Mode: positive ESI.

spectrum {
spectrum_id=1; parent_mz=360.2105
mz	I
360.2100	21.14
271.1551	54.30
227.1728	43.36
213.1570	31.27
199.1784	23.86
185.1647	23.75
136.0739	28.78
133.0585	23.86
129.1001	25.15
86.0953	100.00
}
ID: Ion C16H30N3O6+, likely [M+H]+ of C16H29N3O6; structure open. This scan alone may not settle the call. Observed at 1.9 min.
Ranked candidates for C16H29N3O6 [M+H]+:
Leu-Val-Glu, CC(C)CC(N)C(=O)NC(C(=O)NC(CCC(=O)O)C(=O)O)C(C)C, p=9%
Ile-Val-Glu, CCC(C)C(N)C(=O)NC(C(=O)NC(CCC(=O)O)C(=O)O)C(C)C, p=9%
Val-Ile-Glu, CCC(C)C(NC(=O)C(N)C(C)C)C(=O)NC(CCC(=O)O)C(=O)O, p=6%
Val-Leu-Glu, CC(C)CC(NC(=O)C(N)C(C)C)C(=O)NC(CCC(=O)O)C(=O)O, p=6%
other, p=70%
Annotated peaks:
86.0953 = C5H12N+
129.1001 = C6H13N2O+
133.0585 = C4H9N2O3+
136.0739 = C8H10NO+
185.1647 = C10H21N2O+
199.1784 = C11H23N2O+
213.1570 = C11H21N2O2+
227.1728 = C12H23N2O2+
360.2100 = C16H30N3O6+ (precursor)

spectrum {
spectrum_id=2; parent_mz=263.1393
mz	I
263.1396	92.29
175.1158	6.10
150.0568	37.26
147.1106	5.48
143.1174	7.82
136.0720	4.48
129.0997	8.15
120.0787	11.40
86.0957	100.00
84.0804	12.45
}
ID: Ion C11H23N2O3S+, likely [M+H]+ of C11H22N2O3S; structure open. Likely class: Carboxylic acids and derivatives. This scan alone may not settle the call. Observed at 2.0 min.
Annotated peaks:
84.0804 = C5H10N+
86.0957 = C5H12N+
120.0787 = C8H10N+
129.0997 = C6H13N2O+
143.1174 = C7H15N2O+
147.1106 = C6H15N2O2+
150.0568 = C5H12NO2S+
263.1396 = C11H23N2O3S+ (precursor)

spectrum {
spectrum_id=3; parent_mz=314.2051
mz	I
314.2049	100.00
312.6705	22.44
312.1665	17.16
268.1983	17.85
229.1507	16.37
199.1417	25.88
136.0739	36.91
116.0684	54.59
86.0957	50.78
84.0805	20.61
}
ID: Ion C15H28N3O4+, likely [M+H]+ of C15H27N3O4; structure open. Observed at 2.0 min.
Annotated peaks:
84.0805 = C5H10N+
86.0957 = C5H12N+
116.0684 = C5H10NO2+
136.0739 = C8H10NO+
199.1417 = C10H19N2O2+
229.1507 = C11H21N2O3+ (C4H7NO lost)
268.1983 = C14H26N3O2+ (CH2O2 lost)
314.2049 = C15H28N3O4+ (precursor)

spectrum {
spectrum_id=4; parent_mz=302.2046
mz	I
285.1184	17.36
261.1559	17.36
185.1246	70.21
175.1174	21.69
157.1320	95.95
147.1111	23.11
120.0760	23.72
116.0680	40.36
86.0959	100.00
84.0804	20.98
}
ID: Ion C14H28N3O4+, likely [M+H]+ of C14H27N3O4; structure open. Observed at 2.2 min.
Ranked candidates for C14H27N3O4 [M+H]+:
Ala-Ile-Val, CCC(C)C(NC(=O)C(C)N)C(=O)NC(C(=O)O)C(C)C, p=6%
Ala-Leu-Val, CC(C)CC(NC(=O)C(C)N)C(=O)NC(C(=O)O)C(C)C, p=4%
other, p=90%
Annotated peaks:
84.0804 = C5H10N+
86.0959 = C5H12N+
116.0680 = C5H10NO2+
120.0760 = C3H10N3O2+
147.1111 = C6H15N2O2+
157.1320 = C8H17N2O+

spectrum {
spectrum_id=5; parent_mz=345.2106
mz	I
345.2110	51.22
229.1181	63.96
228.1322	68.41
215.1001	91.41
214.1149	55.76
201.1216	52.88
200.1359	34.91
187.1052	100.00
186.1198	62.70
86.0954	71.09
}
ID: Best ion formula, uncertain: C15H29N4O5+. This scan alone may not settle the call. Observed at 2.2 min.
Annotated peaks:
86.0954 = C5H12N+
187.1052 = C8H15N2O3+
200.1359 = C9H18N3O2+
201.1216 = C9H17N2O3+
214.1149 = C9H16N3O3+
215.1001 = C9H15N2O4+
228.1322 = C10H18N3O3+
345.2110 = C15H29N4O5+ (precursor)

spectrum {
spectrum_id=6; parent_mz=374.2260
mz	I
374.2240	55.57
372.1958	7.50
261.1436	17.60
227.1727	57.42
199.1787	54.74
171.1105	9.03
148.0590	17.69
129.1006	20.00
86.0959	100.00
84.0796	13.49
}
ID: [M+H]+ of C17H31N3O6; a weak lead is Ile-Ile-Glu, CCC(C)C(N)C(=O)NC(C(=O)NC(CCC(=O)O)C(=O)O)C(C)CC or something close to it. Observed at 2.2 min.
Ranked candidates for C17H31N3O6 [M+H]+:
Ile-Ile-Glu, CCC(C)C(N)C(=O)NC(C(=O)NC(CCC(=O)O)C(=O)O)C(C)CC, p=16%
Leu-Leu-Glu, CC(C)CC(N)C(=O)NC(CC(C)C)C(=O)NC(CCC(=O)O)C(=O)O, p=10%
Ile-Leu-Glu, CCC(C)C(N)C(=O)NC(CC(C)C)C(=O)NC(CCC(=O)O)C(=O)O, p=7%
Leu-Ile-Glu, CCC(C)C(NC(=O)C(N)CC(C)C)C(=O)NC(CCC(=O)O)C(=O)O, p=5%
other, p=62%
Annotated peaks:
84.0796 = C5H10N+
86.0959 = C5H12N+
129.1006 = C6H13N2O+
148.0590 = C5H10NO4+
171.1105 = C8H15N2O2+
199.1787 = C11H23N2O+
227.1727 = C12H23N2O2+
374.2240 = C17H32N3O6+ (precursor)

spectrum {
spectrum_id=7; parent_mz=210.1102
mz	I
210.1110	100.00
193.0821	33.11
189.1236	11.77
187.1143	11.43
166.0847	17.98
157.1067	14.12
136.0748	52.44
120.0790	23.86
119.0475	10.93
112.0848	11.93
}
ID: Best ion formula, uncertain: C11H16NO3+. Observed at 2.1 min.

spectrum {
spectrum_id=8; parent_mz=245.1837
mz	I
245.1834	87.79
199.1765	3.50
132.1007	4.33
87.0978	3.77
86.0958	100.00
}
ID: [M+H]+ of C12H24N2O3; a weak lead is H-Leu-Ile-OH, CCC(C)C(NC(=O)C(N)CC(C)C)C(=O)O or something close to it. Likely class: Carboxylic acids and derivatives. Observed at 2.3 min.
Ranked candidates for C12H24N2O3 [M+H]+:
Isoleucylisoleucine, CCC(C)C(N)C(=O)NC(C(=O)O)C(C)CC, p=6%
Leucylleucine, CC(C)CC(N)C(=O)NC(CC(C)C)C(=O)O, p=5%
H-Leu-Ile-OH, CCC(C)C(NC(=O)C(N)CC(C)C)C(=O)O, p=5%
H-Ile-Leu-OH, CCC(C)C(N)C(=O)NC(CC(C)C)C(=O)O, p=4%
other, p=80%
Annotated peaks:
86.0958 = C5H12N+
132.1007 = C6H14NO2+
245.1834 = C12H25N2O3+ (precursor)

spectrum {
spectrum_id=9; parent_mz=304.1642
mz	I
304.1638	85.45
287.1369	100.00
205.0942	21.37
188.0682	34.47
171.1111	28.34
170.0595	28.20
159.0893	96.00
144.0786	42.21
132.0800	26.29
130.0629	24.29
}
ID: [M+H]+ of C16H21N3O3; a weak lead is tryptophylvaline, CC(C)C(NC(=O)C(N)Cc1c[nH]c2ccccc12)C(=O)O or something close to it. Likely class: Carboxylic acids and derivatives. Observed at 2.3 min.
Ranked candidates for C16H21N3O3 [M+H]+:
tryptophylvaline, CC(C)C(NC(=O)C(N)Cc1c[nH]c2ccccc12)C(=O)O, p=53%
Val-trp, CC(C)C(N)C(=O)NC(Cc1c[nH]c2ccccc12)C(=O)O, p=11%
other, p=36%
Annotated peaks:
130.0629 = C9H8N+
132.0800 = C9H10N+
144.0786 = C10H10N+
159.0893 = C10H11N2+
170.0595 = C11H8NO+
171.1111 = C8H15N2O2+
188.0682 = C11H10NO2+
205.0942 = C11H13N2O2+ (C5H9NO lost)
287.1369 = C16H19N2O3+ (NH3 lost)
304.1638 = C16H22N3O3+ (precursor)

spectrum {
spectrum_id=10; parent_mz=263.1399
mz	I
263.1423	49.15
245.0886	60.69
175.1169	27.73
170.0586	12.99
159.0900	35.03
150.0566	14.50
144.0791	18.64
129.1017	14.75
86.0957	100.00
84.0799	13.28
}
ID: Ion C11H23N2O3S+, likely [M+H]+ of C11H22N2O3S; structure open. Likely class: Carboxylic acids and derivatives. This scan alone may not settle the call. Observed at 1.9 min.
Annotated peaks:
84.0799 = C5H10N+
86.0957 = C5H12N+
129.1017 = C6H13N2O+
144.0791 = C10H10N+
150.0566 = C5H12NO2S+
159.0900 = C10H11N2+
263.1423 = C11H23N2O3S+ (precursor)

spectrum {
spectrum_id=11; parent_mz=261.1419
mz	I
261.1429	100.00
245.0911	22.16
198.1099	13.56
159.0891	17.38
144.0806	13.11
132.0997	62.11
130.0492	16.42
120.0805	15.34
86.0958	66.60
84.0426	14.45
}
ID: Likely gamma-Glutamylleucine, CC(C)CC(NC(=O)CCC(N)C(=O)O)C(=O)O or a close isomer (C11H20N2O5, [M+H]+). Observed at 1.9 min.
Ranked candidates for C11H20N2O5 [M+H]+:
gamma-Glutamylleucine, CC(C)CC(NC(=O)CCC(N)C(=O)O)C(=O)O, p=49%
gamma-Glu-Ile, CCC(C)C(NC(=O)CCC(N)C(=O)O)C(=O)O, p=5%
other, p=46%
Annotated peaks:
84.0426 = C4H6NO+
86.0958 = C5H12N+
120.0805 = C8H10N+
130.0492 = C5H8NO3+
132.0997 = C6H14NO2+
144.0806 = C10H10N+
159.0891 = C10H11N2+
198.1099 = C10H16NO3+ (CH5NO2 lost)
261.1429 = C11H21N2O5+ (precursor)

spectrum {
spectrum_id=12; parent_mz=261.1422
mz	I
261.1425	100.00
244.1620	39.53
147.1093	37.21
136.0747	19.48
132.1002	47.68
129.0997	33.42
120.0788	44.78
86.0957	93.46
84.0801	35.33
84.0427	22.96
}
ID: Ion C11H21N2O5+, likely [M+H]+ of C11H20N2O5; structure open. Likely class: Carboxylic acids and derivatives. Observed at 1.9 min.
Ranked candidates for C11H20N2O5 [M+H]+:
gamma-Glu-Ile, CCC(C)C(NC(=O)CCC(N)C(=O)O)C(=O)O, p=21%
gamma-Glutamylleucine, CC(C)CC(NC(=O)CCC(N)C(=O)O)C(=O)O, p=8%
other, p=71%
Annotated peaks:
84.0427 = C4H6NO+
84.0801 = C5H10N+
86.0957 = C5H12N+
120.0788 = C8H10N+
129.0997 = C6H13N2O+
132.1002 = C6H14NO2+
136.0747 = C8H10NO+
261.1425 = C11H21N2O5+ (precursor)

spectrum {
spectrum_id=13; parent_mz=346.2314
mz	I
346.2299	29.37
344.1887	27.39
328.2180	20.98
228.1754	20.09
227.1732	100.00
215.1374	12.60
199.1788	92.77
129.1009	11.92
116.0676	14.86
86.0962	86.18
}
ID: Best ion formula, uncertain: C16H32N3O5+. Observed at 2.1 min.
Annotated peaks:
86.0962 = C5H12N+
129.1009 = C6H13N2O+
199.1788 = C11H23N2O+
215.1374 = C10H19N2O3+
227.1732 = C12H23N2O2+
328.2180 = C16H30N3O4+ (H2O lost)
346.2299 = C16H32N3O5+ (precursor)

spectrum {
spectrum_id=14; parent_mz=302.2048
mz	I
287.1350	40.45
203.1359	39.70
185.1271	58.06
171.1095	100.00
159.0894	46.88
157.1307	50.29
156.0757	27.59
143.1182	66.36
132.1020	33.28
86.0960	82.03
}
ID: Fragments with one fitting formula: 132.1020 C6H14NO2+, 86.0960 C5H12N+. Commonly read as 86.0960 (leucine or isoleucine immonium), though other structures fit. Observed at 2.3 min.

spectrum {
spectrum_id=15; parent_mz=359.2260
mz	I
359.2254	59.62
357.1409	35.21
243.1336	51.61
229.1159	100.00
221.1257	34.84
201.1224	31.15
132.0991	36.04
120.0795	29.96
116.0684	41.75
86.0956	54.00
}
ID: Ion C16H31N4O5+, likely [M+H]+ of C16H30N4O5; structure open. Observed at 2.3 min.
Annotated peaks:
86.0956 = C5H12N+
120.0795 = C8H10N+
201.1224 = C9H17N2O3+
229.1159 = C10H17N2O4+
243.1336 = C11H19N2O4+
359.2254 = C16H31N4O5+ (precursor)

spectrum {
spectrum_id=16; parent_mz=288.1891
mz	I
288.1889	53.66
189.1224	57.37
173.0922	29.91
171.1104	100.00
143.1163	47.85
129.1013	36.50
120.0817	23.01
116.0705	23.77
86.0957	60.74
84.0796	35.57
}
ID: Ion C13H26N3O4+, likely [M+H]+ of C13H25N3O4; structure open. Observed at 2.0 min.
Ranked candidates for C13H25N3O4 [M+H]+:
Gly-Ile-Val, CCC(C)C(NC(=O)CN)C(=O)NC(C(=O)O)C(C)C, p=24%
Gly-Leu-Val, CC(C)CC(NC(=O)CN)C(=O)NC(C(=O)O)C(C)C, p=8%
other, p=68%
Annotated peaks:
84.0796 = C5H10N+
86.0957 = C5H12N+
116.0705 = C5H10NO2+
129.1013 = C6H13N2O+
143.1163 = C7H15N2O+
171.1104 = C8H15N2O2+
173.0922 = C7H13N2O3+
189.1224 = C8H17N2O3+ (C5H9NO lost)
288.1889 = C13H26N3O4+ (precursor)

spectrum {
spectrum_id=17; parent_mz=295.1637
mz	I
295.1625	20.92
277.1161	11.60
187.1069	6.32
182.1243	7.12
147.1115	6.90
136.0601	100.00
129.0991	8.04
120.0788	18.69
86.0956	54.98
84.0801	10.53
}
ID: Likely H-Leu-Tyr-OH, CC(C)CC(N)C(=O)NC(Cc1ccc(O)cc1)C(=O)O or a close isomer (C15H22N2O4, [M+H]+). Likely class: Carboxylic acids and derivatives. This scan alone may not settle the call. Observed at 2.0 min.
Ranked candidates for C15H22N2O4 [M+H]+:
H-Leu-Tyr-OH, CC(C)CC(N)C(=O)NC(Cc1ccc(O)cc1)C(=O)O, p=30%
Ile-Tyr, CCC(C)C(N)C(=O)NC(Cc1ccc(O)cc1)C(=O)O, p=10%
other, p=60%
Annotated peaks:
84.0801 = C5H10N+
86.0956 = C5H12N+
120.0788 = C8H10N+
136.0601 = C4H10NO4+
147.1115 = C6H15N2O2+
187.1069 = C8H15N2O3+
295.1625 = C15H23N2O4+ (precursor)

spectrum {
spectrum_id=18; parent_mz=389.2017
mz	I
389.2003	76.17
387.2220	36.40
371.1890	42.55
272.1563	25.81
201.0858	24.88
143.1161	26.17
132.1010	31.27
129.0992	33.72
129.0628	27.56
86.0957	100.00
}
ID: Ion C16H29N4O7+, likely [M+H]+ of C16H28N4O7; structure open. This scan alone may not settle the call. Observed at 1.9 min.
Annotated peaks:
86.0957 = C5H12N+
132.1010 = C6H14NO2+
143.1161 = C7H15N2O+
201.0858 = C8H13N2O4+
272.1563 = C12H22N3O4+
371.1890 = C16H27N4O6+ (H2O lost)
389.2003 = C16H29N4O7+ (precursor)

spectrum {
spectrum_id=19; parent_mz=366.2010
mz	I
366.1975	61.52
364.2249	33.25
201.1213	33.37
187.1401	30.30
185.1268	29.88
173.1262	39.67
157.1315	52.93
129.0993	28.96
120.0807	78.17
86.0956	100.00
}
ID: Ion C18H28N3O5+, likely [M+H]+ of C18H27N3O5; structure open. Observed at 2.2 min.
Ranked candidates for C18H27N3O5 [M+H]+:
Leu-Ser-Phe, CC(C)CC(N)C(=O)NC(CO)C(=O)NC(Cc1ccccc1)C(=O)O, p=14%
Ser-Leu-Phe, CC(C)CC(NC(=O)C(N)CO)C(=O)NC(Cc1ccccc1)C(=O)O, p=12%
Leu-Ala-Tyr, CC(C)CC(N)C(=O)NC(C)C(=O)NC(Cc1ccc(O)cc1)C(=O)O, p=9%
Ile-Ala-Tyr, CCC(C)C(N)C(=O)NC(C)C(=O)NC(Cc1ccc(O)cc1)C(=O)O, p=4%
Ala-Ile-Tyr, CCC(C)C(NC(=O)C(C)N)C(=O)NC(Cc1ccc(O)cc1)C(=O)O, p=4%
other, p=57%
Annotated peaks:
86.0956 = C5H12N+
120.0807 = C8H10N+
157.1315 = C8H17N2O+
173.1262 = C8H17N2O2+
185.1268 = C9H17N2O2+
201.1213 = C9H17N2O3+
366.1975 = C18H28N3O5+ (precursor)

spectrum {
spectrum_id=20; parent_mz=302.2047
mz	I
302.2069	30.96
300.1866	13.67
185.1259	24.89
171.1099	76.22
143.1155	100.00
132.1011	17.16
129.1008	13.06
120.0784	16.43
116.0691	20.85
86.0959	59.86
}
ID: Ion C14H28N3O4+, likely [M+H]+ of C14H27N3O4; structure open. This scan alone may not settle the call. Observed at 2.2 min.
Annotated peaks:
86.0959 = C5H12N+
116.0691 = C5H10NO2+
120.0784 = C8H10N+
129.1008 = C6H13N2O+
132.1011 = C6H14NO2+
143.1155 = C7H15N2O+
171.1099 = C8H15N2O2+
185.1259 = C9H17N2O2+
302.2069 = C14H28N3O4+ (precursor)

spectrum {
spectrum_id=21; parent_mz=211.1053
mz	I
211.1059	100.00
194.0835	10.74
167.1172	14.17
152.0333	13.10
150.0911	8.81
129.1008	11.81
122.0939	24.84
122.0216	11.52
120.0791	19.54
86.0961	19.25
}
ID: Ion formula C10H15N2O3+; adduct and structure open. This scan alone may not settle the call. Observed at 2.0 min.
Ranked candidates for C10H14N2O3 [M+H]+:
NCCCCn1c(C=O)ccc1C(=O)O (in silico), p=16%
other, p=84%
Annotated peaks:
86.0961 = C5H12N+
120.0791 = C8H10N+ (C2H5NO3 lost)
122.0216 = C6H4NO2+ (C4H11NO lost)
122.0939 = C8H12N+ (C2H3NO3 lost)
129.1008 = C6H13N2O+ (C4H2O2 lost)
150.0911 = C9H12NO+ (CH3NO2 lost)
152.0333 = C7H6NO3+ (C3H9N lost)
167.1172 = C9H15N2O+ (CO2 lost)
211.1059 = C10H15N2O3+ (precursor)

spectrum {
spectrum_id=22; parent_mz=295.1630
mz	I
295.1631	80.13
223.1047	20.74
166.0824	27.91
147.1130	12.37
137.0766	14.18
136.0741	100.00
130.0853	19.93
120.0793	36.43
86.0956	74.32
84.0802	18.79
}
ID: [M+H]+ of C15H22N2O4; a weak lead is H-Tyr-Leu-OH, CC(C)CC(NC(=O)C(N)Cc1ccc(O)cc1)C(=O)O or something close to it. Likely class: Carboxylic acids and derivatives. Observed at 2.0 min.
Annotated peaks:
84.0802 = C5H10N+
86.0956 = C5H12N+
120.0793 = C8H10N+
130.0853 = C6H12NO2+
136.0741 = C8H10NO+
147.1130 = C6H15N2O2+
223.1047 = C11H15N2O3+ (C4H8O lost)
295.1631 = C15H23N2O4+ (precursor)

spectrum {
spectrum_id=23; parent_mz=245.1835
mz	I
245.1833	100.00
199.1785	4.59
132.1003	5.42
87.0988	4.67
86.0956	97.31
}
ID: [M+H]+ of C12H24N2O3; a weak lead is H-Leu-Ile-OH, CCC(C)C(NC(=O)C(N)CC(C)C)C(=O)O or something close to it. Likely class: Carboxylic acids and derivatives. Observed at 2.1 min.
Ranked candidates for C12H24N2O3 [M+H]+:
Isoleucylisoleucine, CCC(C)C(N)C(=O)NC(C(=O)O)C(C)CC, p=6%
Leucylleucine, CC(C)CC(N)C(=O)NC(CC(C)C)C(=O)O, p=5%
H-Leu-Ile-OH, CCC(C)C(NC(=O)C(N)CC(C)C)C(=O)O, p=5%
H-Ile-Leu-OH, CCC(C)C(N)C(=O)NC(CC(C)C)C(=O)O, p=4%
other, p=80%
Annotated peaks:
86.0956 = C5H12N+
132.1003 = C6H14NO2+
199.1785 = C11H23N2O+ (CH2O2 lost)
245.1833 = C12H25N2O3+ (precursor)

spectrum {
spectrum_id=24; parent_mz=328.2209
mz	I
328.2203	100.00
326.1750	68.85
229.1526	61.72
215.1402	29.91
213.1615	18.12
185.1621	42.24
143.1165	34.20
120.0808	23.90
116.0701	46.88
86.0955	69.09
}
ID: Ion C16H30N3O4+, likely [M+H]+ of C16H29N3O4; structure open. Observed at 2.3 min.
Ranked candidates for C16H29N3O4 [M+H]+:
Ile-Val-Pro, CCC(C)C(N)C(=O)NC(C(=O)N1CCCC1C(=O)O)C(C)C, p=15%
Leu-Val-Pro, CC(C)CC(N)C(=O)NC(C(=O)N1CCCC1C(=O)O)C(C)C, p=13%
Val-Ile-Pro, CCC(C)C(NC(=O)C(N)C(C)C)C(=O)N1CCCC1C(=O)O, p=13%
Val-Leu-Pro, CC(C)CC(NC(=O)C(N)C(C)C)C(=O)N1CCCC1C(=O)O, p=10%
other, p=49%
Annotated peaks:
86.0955 = C5H12N+
116.0701 = C5H10NO2+
120.0808 = C8H10N+
143.1165 = C7H15N2O+
185.1621 = C10H21N2O+
215.1402 = C15H19O+
229.1526 = C11H21N2O3+ (C5H9NO lost)
328.2203 = C16H30N3O4+ (precursor)

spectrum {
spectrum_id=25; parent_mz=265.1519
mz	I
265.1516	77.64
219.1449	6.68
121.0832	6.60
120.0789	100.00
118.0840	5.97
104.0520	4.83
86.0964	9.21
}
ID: Best ion formula, uncertain: C14H21N2O3+. Observed at 2.1 min.
Ranked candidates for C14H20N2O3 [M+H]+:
Phenylalanylvaline, CC(C)C(NC(=O)C(N)Cc1ccccc1)C(=O)O, p=19%
other, p=81%
Annotated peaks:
86.0964 = C5H12N+
118.0840 = C5H12NO2+
120.0789 = C8H10N+
219.1449 = C13H19N2O+ (CH2O2 lost)
265.1516 = C14H21N2O3+ (precursor)

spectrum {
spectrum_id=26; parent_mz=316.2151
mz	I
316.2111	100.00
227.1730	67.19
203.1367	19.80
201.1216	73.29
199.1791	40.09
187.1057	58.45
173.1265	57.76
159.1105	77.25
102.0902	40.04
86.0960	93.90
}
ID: Fragments with one fitting formula: 86.0960 C5H12N+. Commonly read as 86.0960 (leucine or isoleucine immonium), though other structures fit. Observed at 2.2 min.

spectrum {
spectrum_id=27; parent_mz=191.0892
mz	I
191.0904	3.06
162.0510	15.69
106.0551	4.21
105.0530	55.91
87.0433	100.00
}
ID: Fragments with one fitting formula: 105.0530 C4H9O3+, 87.0433 C4H7O2+. Formula candidates: C8H15O5+ 0.20. Observed at 2.0 min.

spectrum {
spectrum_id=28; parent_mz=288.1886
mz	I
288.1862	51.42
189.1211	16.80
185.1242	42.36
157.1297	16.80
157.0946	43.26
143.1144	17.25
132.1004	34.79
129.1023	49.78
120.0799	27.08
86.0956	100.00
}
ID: Ion C13H26N3O4+, likely [M+H]+ of C13H25N3O4; structure open. This scan alone may not settle the call. Observed at 2.3 min.
Ranked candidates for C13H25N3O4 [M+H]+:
Ile-Gly-Val, CCC(C)C(N)C(=O)NCC(=O)NC(C(=O)O)C(C)C, p=10%
Gly-Ile-Val, CCC(C)C(NC(=O)CN)C(=O)NC(C(=O)O)C(C)C, p=6%
Gly-Leu-Val, CC(C)CC(NC(=O)CN)C(=O)NC(C(=O)O)C(C)C, p=4%
Leu-Gly-Val, CC(C)CC(N)C(=O)NCC(=O)NC(C(=O)O)C(C)C, p=4%
other, p=76%
Annotated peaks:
86.0956 = C5H12N+
120.0799 = C8H10N+
129.1023 = C6H13N2O+
132.1004 = C6H14NO2+
157.0946 = C7H13N2O2+
189.1211 = C8H17N2O3+ (C5H9NO lost)
288.1862 = C13H26N3O4+ (precursor)

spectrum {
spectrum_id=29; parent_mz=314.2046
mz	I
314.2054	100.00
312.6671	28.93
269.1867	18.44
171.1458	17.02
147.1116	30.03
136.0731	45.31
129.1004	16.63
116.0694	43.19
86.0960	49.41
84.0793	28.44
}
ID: Ion C15H28N3O4+, likely [M+H]+ of C15H27N3O4; structure open. This scan alone may not settle the call. Observed at 2.0 min.
Annotated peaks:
84.0793 = C5H10N+
86.0960 = C5H12N+
116.0694 = C5H10NO2+
129.1004 = C6H13N2O+
136.0731 = C8H10NO+
147.1116 = C6H15N2O2+
314.2054 = C15H28N3O4+ (precursor)

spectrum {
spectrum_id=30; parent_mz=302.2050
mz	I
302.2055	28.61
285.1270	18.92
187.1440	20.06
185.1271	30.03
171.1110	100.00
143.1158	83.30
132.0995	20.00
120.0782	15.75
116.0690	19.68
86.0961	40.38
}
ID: Ion C14H28N3O4+, likely [M+H]+ of C14H27N3O4; structure open. This scan alone may not settle the call. Observed at 2.2 min.
Annotated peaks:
86.0961 = C5H12N+
116.0690 = C5H10NO2+
120.0782 = C8H10N+
132.0995 = C6H14NO2+
143.1158 = C7H15N2O+
171.1110 = C8H15N2O2+
185.1271 = C9H17N2O2+
187.1440 = C9H19N2O2+
302.2055 = C14H28N3O4+ (precursor)

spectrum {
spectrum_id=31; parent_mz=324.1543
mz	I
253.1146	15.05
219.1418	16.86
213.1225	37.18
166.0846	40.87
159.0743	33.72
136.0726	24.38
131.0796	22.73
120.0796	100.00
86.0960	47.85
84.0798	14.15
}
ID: Likely Ala-Ser-Phe, CC(N)C(=O)NC(CO)C(=O)NC(Cc1ccccc1)C(=O)O or a close isomer (C15H21N3O5, [M+H]+). Observed at 2.0 min.
Ranked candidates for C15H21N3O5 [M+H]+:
Ala-Ser-Phe, CC(N)C(=O)NC(CO)C(=O)NC(Cc1ccccc1)C(=O)O, p=71%
other, p=29%
Annotated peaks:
84.0798 = C5H10N+
86.0960 = C5H12N+
120.0796 = C8H10N+
131.0796 = C5H11N2O2+
159.0743 = C6H11N2O3+
166.0846 = C9H12NO2+
213.1225 = C10H17N2O3+
253.1146 = C12H17N2O4+ (C3H5NO lost)

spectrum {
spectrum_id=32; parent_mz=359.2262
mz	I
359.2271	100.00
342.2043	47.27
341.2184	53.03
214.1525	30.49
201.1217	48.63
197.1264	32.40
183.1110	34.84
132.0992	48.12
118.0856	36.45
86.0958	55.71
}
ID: [M+H]+ of C16H30N4O5; a weak lead is Gln-Val-Leu, CC(C)CC(NC(=O)C(NC(=O)C(N)CCC(N)=O)C(C)C)C(=O)O or something close to it. Observed at 2.2 min.
Annotated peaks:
86.0958 = C5H12N+
118.0856 = C5H12NO2+
183.1110 = C9H15N2O2+
197.1264 = C10H17N2O2+
201.1217 = C9H17N2O3+
214.1525 = C10H20N3O2+
341.2184 = C16H29N4O4+ (H2O lost)
359.2271 = C16H31N4O5+ (precursor)

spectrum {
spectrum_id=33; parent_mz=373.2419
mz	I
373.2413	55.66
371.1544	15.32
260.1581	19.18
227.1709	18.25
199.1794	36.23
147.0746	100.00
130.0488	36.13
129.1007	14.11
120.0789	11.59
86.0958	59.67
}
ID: [M+H]+ of C17H32N4O5; a weak lead is Ile-Ile-Gln, CCC(C)C(N)C(=O)NC(C(=O)NC(CCC(N)=O)C(=O)O)C(C)CC or something close to it. Likely class: Polypeptides. Observed at 2.0 min.
Ranked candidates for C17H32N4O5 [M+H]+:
Leu-Leu-Gln, CC(C)CC(N)C(=O)NC(CC(C)C)C(=O)NC(CCC(N)=O)C(=O)O, p=12%
Ile-Ile-Gln, CCC(C)C(N)C(=O)NC(C(=O)NC(CCC(N)=O)C(=O)O)C(C)CC, p=9%
Leu-Ile-Gln, CCC(C)C(NC(=O)C(N)CC(C)C)C(=O)NC(CCC(N)=O)C(=O)O, p=8%
Ile-Leu-Gln, CCC(C)C(N)C(=O)NC(CC(C)C)C(=O)NC(CCC(N)=O)C(=O)O, p=7%
other, p=64%
Annotated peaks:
86.0958 = C5H12N+
120.0789 = C8H10N+
129.1007 = C6H13N2O+
130.0488 = C5H8NO3+
147.0746 = C5H11N2O3+
199.1794 = C11H23N2O+
260.1581 = C11H22N3O4+
373.2413 = C17H33N4O5+ (precursor)

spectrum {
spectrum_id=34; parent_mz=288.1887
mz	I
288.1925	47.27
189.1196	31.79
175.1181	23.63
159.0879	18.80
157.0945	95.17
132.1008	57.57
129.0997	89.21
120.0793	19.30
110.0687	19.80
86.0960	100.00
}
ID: Fragments with one fitting formula: 86.0960 C5H12N+. Commonly read as 86.0960 (leucine or isoleucine immonium), though other structures fit. Observed at 2.3 min.

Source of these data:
Species: Mus musculus
Acquired on: maXis
Study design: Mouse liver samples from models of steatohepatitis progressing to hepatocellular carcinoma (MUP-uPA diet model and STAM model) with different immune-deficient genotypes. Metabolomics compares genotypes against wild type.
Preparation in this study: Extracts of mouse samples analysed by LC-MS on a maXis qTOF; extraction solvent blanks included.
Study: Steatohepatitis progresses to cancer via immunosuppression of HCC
